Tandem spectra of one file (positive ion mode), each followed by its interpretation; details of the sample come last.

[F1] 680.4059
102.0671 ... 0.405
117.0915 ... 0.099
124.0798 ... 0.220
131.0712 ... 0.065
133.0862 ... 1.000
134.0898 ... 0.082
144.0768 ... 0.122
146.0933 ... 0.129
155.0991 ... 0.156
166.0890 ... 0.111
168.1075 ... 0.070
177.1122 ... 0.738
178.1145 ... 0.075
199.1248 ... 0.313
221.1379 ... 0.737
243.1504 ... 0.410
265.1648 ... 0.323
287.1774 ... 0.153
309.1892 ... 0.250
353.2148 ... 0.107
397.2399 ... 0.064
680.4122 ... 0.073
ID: Fragments with one fitting formula: 133.0862 C6H13O3+, 131.0712 C6H11O3+, 117.0915 C6H13O2+. Possible markers: 133.0862 (polyethylene glycol unit). Retention 269 s.

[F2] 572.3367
102.0674 ... 0.244
124.0810 ... 0.233
131.0705 ... 0.079 <C6H11O3+>
133.0858 ... 1.000 <C6H13O3+>
144.0766 ... 0.107 <C5H10N3O2+>
146.0935 ... 0.193
155.0994 ... 0.262
166.0893 ... 0.191
175.0971 ... 0.077 <C8H15O4+>
177.1122 ... 0.882 <C8H17O4+>
188.1023 ... 0.144 <C7H14N3O3+>
199.1257 ... 0.383
210.1160 ... 0.191 <C14H14N2+•>
221.1380 ... 0.574 <C10H21O5+>
232.1279 ... 0.148 <C9H18N3O4+>
243.1512 ... 0.248
254.1435 ... 0.122
265.1653 ... 0.210 <C12H25O6+>
270.8372 ... 0.093
276.1555 ... 0.129 <C11H22N3O5+>
309.1894 ... 0.107
353.2157 ... 0.097 <C16H33O8+>
ID: Tentatively [N-]=[N+]=NCCOCCOCCOCCOCCOCCOCCOCCOCCOCCOCCOCCO (C24H49N3O12, [M+H]+). Retention 263 s.
Structure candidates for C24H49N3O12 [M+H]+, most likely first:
- [N-]=[N+]=NCCOCCOCCOCCOCCOCCOCCOCCOCCOCCOCCOCCO (67%)
- other (33%)

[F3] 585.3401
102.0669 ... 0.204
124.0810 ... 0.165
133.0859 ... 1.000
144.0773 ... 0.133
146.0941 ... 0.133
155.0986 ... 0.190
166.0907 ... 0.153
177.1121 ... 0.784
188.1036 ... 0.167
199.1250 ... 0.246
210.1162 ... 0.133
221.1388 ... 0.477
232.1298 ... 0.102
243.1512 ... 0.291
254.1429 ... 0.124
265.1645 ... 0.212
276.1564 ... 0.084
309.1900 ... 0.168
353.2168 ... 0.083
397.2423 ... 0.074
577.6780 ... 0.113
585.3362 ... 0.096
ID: Formula candidates: C27H54O11P+ (score 0.16, explains 92%). Retention 264 s.

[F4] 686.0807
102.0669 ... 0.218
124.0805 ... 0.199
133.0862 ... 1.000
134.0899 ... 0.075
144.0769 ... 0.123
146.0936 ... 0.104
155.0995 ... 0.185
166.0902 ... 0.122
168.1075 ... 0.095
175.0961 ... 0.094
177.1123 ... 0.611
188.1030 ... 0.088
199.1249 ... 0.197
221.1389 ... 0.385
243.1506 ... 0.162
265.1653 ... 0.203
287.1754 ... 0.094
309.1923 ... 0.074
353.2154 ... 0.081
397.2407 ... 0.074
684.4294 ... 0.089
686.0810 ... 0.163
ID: Fragments with one fitting formula: 133.0862 C6H13O3+. Possible markers: 133.0862 (polyethylene glycol unit). Retention 269 s.

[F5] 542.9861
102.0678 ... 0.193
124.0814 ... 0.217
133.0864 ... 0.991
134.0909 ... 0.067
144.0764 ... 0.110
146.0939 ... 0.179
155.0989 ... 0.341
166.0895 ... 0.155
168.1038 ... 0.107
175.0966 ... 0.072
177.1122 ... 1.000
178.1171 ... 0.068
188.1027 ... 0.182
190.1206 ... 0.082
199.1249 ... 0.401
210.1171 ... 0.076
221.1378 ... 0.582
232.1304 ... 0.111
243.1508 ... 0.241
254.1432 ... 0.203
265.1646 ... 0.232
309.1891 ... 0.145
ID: Fragments with one fitting formula: 144.0764 C5H10N3O2+, 133.0864 C6H13O3+. Possible markers: 133.0864 (polyethylene glycol unit). Retention 262 s.

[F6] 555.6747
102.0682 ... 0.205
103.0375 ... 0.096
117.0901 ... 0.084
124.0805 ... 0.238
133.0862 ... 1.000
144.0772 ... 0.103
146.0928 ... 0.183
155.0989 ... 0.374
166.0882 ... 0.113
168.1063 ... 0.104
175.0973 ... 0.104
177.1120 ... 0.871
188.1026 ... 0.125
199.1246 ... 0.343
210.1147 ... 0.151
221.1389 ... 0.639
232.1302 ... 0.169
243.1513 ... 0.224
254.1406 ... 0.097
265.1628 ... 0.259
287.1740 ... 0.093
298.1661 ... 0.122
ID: Fragments with one fitting formula: 133.0862 C6H13O3+. Possible markers: 133.0862 (polyethylene glycol unit). Retention 263 s.

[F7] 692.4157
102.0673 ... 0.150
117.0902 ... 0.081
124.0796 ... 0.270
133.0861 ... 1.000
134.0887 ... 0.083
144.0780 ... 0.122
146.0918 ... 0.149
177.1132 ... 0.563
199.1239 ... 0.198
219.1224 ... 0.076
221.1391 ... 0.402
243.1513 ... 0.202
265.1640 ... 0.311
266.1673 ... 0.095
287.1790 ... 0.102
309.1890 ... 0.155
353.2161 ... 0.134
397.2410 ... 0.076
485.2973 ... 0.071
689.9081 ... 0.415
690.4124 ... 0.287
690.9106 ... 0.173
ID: Fragments with one fitting formula: 146.0918 C5H12N3O2+, 133.0861 C6H13O3+. Possible markers: 133.0861 (polyethylene glycol unit). Retention 256 s.

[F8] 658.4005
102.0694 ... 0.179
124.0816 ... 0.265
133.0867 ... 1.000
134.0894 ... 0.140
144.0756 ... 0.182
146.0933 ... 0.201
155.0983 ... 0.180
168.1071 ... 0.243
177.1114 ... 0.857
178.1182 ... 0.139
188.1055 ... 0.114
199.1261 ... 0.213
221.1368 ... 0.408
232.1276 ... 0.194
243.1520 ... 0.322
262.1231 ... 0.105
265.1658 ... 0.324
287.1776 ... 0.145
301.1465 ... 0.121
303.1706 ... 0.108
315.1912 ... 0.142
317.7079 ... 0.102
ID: Fragments with one fitting formula: 144.0756 C5H10N3O2+, 133.0867 C6H13O3+. Possible markers: 133.0867 (polyethylene glycol unit). Retention 269 s.

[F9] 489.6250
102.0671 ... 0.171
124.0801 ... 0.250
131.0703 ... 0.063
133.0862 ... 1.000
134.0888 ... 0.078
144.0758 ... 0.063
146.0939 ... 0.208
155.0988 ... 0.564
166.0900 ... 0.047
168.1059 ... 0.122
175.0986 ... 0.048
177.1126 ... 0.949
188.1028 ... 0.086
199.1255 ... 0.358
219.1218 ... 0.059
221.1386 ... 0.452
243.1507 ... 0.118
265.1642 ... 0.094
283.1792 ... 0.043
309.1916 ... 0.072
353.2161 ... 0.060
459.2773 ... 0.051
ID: Fragments with one fitting formula: 144.0758 C5H10N3O2+, 133.0862 C6H13O3+. Possible markers: 133.0862 (polyethylene glycol unit). Retention 258 s.

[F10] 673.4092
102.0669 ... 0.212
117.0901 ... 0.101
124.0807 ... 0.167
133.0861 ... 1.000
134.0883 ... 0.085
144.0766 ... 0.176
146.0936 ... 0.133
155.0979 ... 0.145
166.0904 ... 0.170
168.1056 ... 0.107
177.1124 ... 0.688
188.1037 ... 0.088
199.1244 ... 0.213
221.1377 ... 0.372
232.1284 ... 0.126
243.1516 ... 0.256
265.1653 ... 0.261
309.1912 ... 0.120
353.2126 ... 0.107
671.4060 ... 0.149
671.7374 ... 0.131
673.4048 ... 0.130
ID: Fragments with one fitting formula: 133.0861 C6H13O3+. Possible markers: 133.0861 (polyethylene glycol unit). Retention 269 s.

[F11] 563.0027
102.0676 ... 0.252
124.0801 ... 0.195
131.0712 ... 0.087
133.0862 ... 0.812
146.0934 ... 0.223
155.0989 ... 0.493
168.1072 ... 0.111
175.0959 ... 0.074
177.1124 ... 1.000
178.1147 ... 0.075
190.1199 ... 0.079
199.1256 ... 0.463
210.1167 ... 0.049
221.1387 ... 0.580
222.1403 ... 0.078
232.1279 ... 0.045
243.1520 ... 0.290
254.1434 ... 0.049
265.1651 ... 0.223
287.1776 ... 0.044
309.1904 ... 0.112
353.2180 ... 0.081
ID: Fragments with one fitting formula: 133.0862 C6H13O3+, 131.0712 C6H11O3+. Possible markers: 133.0862 (polyethylene glycol unit). Retention 264 s.

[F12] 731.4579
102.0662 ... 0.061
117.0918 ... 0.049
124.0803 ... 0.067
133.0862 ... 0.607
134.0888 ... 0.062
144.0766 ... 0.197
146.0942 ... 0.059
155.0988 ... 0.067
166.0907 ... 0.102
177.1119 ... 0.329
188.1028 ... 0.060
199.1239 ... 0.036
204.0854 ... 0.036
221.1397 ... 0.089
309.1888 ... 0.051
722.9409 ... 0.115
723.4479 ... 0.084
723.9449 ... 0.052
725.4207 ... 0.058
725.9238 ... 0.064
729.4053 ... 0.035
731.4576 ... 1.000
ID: Fragments with one fitting formula: 133.0862 C6H13O3+, 117.0918 C6H13O2+. Possible markers: 133.0862 (polyethylene glycol unit). Retention 257 s.

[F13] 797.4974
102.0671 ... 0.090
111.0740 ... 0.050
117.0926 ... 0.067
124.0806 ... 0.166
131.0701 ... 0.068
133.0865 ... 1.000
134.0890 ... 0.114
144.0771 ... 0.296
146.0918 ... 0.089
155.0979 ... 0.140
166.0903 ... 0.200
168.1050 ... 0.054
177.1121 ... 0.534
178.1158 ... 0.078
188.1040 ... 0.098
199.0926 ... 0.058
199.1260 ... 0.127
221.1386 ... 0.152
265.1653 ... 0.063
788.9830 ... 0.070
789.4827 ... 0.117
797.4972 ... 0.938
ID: Fragments with one fitting formula: 146.0918 C5H12N3O2+, 133.0865 C6H13O3+. Possible markers: 133.0865 (polyethylene glycol unit). Retention 260 s.

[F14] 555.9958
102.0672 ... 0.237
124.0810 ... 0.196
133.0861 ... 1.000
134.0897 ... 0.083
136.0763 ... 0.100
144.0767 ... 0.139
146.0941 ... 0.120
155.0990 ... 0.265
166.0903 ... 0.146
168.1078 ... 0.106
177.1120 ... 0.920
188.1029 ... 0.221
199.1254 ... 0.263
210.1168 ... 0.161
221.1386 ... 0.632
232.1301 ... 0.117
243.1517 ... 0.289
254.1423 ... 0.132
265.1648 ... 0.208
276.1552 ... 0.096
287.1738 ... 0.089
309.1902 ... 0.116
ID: Fragments with one fitting formula: 136.0763 C8H10NO+, 133.0861 C6H13O3+. Possible markers: 133.0861 (polyethylene glycol unit). Retention 262 s.

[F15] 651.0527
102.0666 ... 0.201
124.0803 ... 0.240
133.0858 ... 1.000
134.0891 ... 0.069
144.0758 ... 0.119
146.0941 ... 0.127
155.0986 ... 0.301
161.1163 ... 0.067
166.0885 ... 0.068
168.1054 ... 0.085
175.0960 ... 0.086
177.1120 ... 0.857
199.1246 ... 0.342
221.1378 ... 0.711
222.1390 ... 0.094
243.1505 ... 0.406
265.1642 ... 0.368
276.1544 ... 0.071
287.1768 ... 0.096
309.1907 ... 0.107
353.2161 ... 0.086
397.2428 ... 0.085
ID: Fragments with one fitting formula: 144.0758 C5H10N3O2+. Retention 268 s.

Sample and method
Species: Homo sapiens
Mass spectrometer: maXis
Study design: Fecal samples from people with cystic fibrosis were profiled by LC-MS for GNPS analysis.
Material: feces
Clinical group: cystic fibrosis
Data set: CF Fecal study
Accession: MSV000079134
